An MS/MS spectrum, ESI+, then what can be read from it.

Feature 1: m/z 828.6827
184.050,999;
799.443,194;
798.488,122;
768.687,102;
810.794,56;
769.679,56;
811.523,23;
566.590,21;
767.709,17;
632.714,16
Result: Composition C48H95NO7P+; not identified further. A better scan would help confirm this. (p = 0.98). It comes off at 24.2 min.
Peaks:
769.679 = C47H94O5P+

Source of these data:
Mass spectrometer: LTQ Velos ETD
This injection: run type: pooled QC; method: LC-MS/MS lipidomics positive mode
Data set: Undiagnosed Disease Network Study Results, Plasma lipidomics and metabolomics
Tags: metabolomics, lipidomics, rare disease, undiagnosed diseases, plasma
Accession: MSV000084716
